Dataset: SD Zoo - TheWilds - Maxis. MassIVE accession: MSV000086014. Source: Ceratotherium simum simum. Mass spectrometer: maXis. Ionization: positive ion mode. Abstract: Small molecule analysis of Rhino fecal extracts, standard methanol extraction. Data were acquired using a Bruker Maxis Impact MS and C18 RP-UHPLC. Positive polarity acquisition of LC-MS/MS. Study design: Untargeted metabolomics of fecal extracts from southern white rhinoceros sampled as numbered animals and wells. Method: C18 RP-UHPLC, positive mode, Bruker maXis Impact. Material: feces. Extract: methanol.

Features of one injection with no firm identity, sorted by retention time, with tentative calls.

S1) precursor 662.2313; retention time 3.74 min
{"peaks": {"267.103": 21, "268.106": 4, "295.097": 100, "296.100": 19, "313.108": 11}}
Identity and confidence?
Formula candidates: C28H40NO17+ (100% of fragment height). Top candidate: [M+NH4]+ of C28H36O17. Assuming C28H40NO17+: fragment formulas: 313.108 C18H17O5+, 295.097 C18H15O4+, 267.103 C17H15O3+.

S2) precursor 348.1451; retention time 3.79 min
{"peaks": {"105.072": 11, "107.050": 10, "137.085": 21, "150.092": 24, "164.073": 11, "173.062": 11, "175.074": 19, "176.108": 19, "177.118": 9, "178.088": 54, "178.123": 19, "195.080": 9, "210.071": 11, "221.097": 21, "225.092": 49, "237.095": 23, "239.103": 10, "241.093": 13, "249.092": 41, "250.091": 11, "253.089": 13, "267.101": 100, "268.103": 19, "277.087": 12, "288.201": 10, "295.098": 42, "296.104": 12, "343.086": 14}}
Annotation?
Ion formula C18H22NO6+; adduct and structure open. This scan alone may not settle the call.
Peak assignments: 105.072 = C8H9+; 107.050 = C7H7O+; 150.092 = C9H12NO+ loss of C9H10O5; 164.073 = C9H10NO2+ loss of C9H12O4; 173.062 = C11H9O2+ loss of C7H13NO4; 176.108 = C11H14NO+ loss of C7H8O5; 178.088 = C10H12NO2+ loss of C8H10O4; 178.123 = C11H16NO+ loss of C7H6O5; 195.080 = C14H11O+ loss of C4H11NO5; 221.097 = C16H13O+ loss of C2H9NO5; 225.092 = C15H13O2+ loss of C3H9NO4; 237.095 = C16H13O2+ loss of C2H9NO4; 249.092 = C17H13O2+ loss of CH9NO4; 253.089 = C16H13O3+ loss of C2H9NO3; 267.101 = C17H15O3+ loss of CH7NO3; 277.087 = C18H13O3+ loss of H9NO3; 295.098 = C18H15O4+ loss of 2 H2O + NH3

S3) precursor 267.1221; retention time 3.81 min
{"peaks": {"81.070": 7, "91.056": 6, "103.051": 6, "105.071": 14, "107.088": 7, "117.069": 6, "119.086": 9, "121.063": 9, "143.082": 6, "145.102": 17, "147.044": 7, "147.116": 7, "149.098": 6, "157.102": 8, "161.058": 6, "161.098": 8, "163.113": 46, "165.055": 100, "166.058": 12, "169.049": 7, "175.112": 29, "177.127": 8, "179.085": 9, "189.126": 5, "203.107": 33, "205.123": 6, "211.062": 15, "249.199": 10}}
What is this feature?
Ion formula probably C12H20NaO5+. The call may need more than this one scan.
Peak assignments: 91.056 = C7H7+ loss of C5H13NaO5; 105.071 = C8H9+ loss of C4H11NaO5; 107.088 = C8H11+ loss of C4H9NaO5; 119.086 = C9H11+ loss of C3H9NaO5; 121.063 = C6H10NaO+ loss of C6H10O4; 145.102 = C11H13+ loss of CH7NaO5; 149.098 = C10H13O+ loss of C2H7NaO4; 161.058 = C8H10NaO2+ loss of C4H10O3; 161.098 = C11H13O+ loss of CH7NaO4; 163.113 = C11H15O+ loss of CH5NaO4; 165.055 = C9H9O3+ loss of C3H11NaO2; 175.112 = C12H15O+ loss of H5NaO4; 189.126 = C11H18NaO+ loss of CH2O4; 203.107 = C11H16NaO2+ loss of CH2O2 + H2O; 205.123 = C11H18NaO2+ loss of CH2O3

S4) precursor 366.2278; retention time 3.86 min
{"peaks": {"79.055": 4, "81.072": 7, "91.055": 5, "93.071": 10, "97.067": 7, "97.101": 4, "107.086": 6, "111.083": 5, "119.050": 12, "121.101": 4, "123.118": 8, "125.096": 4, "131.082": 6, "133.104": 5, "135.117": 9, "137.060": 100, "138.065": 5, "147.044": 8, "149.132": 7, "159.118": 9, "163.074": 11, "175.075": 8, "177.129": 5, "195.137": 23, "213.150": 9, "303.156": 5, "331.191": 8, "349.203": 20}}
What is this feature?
Ion C20H32NO5+, likely [M+NH4]+ of C20H28O5; structure open.
Peak assignments: 79.055 = C6H7+; 91.055 = C7H7+; 93.071 = C7H9+; 97.067 = C6H9O+; 97.101 = C7H13+; 107.086 = C8H11+; 119.050 = C8H7O+; 121.101 = C9H13+; 123.118 = C9H15+; 125.096 = C8H13O+; 135.117 = C10H15+; 147.044 = C9H7O2+; 149.132 = C11H17+; 159.118 = C12H15+; 175.075 = C11H11O2+ loss of C9H21NO3; 177.129 = C12H17O+ loss of C8H15NO4; 213.150 = C12H21O3+ loss of C8H11NO2; 331.191 = C20H27O4+ loss of H2O + NH3; 349.203 = C20H29O5+ loss of NH3

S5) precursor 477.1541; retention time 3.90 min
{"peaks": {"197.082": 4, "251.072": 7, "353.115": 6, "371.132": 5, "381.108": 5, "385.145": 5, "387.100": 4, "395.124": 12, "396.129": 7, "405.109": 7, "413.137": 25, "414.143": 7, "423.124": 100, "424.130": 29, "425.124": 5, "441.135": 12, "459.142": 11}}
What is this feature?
Ion C27H25O8+, likely [M+H]+ of C27H24O8; structure open.
Peak assignments: 197.082 = C10H13O4+; 251.072 = C16H11O3+; 371.132 = C24H19O4+ loss of C3H6O4; 385.145 = C25H21O4+ loss of C2H4O4; 387.100 = C27H15O3+ loss of H10O5; 413.137 = C26H21O5+ loss of CH2O2 + H2O; 423.124 = C27H19O5+ loss of 3 H2O; 425.124 = C23H21O8+ loss of C4H4; 441.135 = C27H21O6+ loss of 2 H2O; 459.142 = C27H23O7+ loss of H2O

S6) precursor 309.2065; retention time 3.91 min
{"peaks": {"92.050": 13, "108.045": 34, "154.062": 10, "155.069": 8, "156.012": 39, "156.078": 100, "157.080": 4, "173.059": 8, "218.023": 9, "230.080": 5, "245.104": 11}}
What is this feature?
Ion formula probably C18H29O4+. This scan alone may not settle the call.

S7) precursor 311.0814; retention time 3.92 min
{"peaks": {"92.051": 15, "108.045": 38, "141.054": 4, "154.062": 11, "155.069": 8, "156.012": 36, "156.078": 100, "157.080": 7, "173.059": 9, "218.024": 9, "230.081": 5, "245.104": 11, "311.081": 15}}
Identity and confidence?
[M+H]+ of C12H14N4O4S, probably Sulfadimethoxine, COc1cc(NS(=O)(=O)c2ccc(N)cc2)nc(OC)n1. Likely class: Benzene and substituted derivatives.
Ranked candidates for C12H14N4O4S [M+H]+: Sulfadimethoxine, COc1cc(NS(=O)(=O)c2ccc(N)cc2)nc(OC)n1: 0.79; sulphamoprine, COc1cc(OC)nc(NS(=O)(=O)c2ccc(N)cc2)n1: 0.09; Sulfadoxine, COc1ncnc(NS(=O)(=O)c2ccc(N)cc2)c1OC: 0.05; something else: 0.07
Peak assignments: 92.051 = C6H6N+ (*c1ccc(N)cc1); 108.045 = C6H6NO+; 154.062 = C6H8N3O2+ (*Nc1cc(OC)nc(OC)n1); 156.012 = C6H6NO2S+ (*S(=O)(=O)c1ccc(N)cc1); 156.078 = C6H10N3O2+ (*Nc1cc(OC)nc(OC)n1); 218.024 = C6H8N3O4S+ (*S(=O)(=O)Nc1cc(OC)nc(OC)n1); 245.104 = C12H13N4O2+ loss of H2O2S; 311.081 = precursor

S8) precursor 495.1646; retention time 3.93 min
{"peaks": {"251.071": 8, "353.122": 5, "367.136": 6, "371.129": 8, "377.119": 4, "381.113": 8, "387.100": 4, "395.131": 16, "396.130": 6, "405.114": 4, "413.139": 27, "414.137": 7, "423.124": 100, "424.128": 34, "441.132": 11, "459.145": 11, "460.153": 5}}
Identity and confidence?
Ion formula probably C27H27O9+.
Peak assignments: 251.071 = C16H11O3+; 367.136 = C25H19O3+ loss of C2H8O6; 371.129 = C24H19O4+ loss of C3H8O5; 377.119 = C26H17O3+ loss of CH10O6; 381.113 = C25H17O4+ loss of C2H10O5; 395.131 = C26H19O4+ loss of CH8O5; 405.114 = C27H17O4+ loss of H10O5; 413.139 = C26H21O5+ loss of CH6O4; 423.124 = C27H19O5+ loss of H8O4; 441.132 = C27H21O6+ loss of 3 H2O; 459.145 = C27H23O7+ loss of 2 H2O
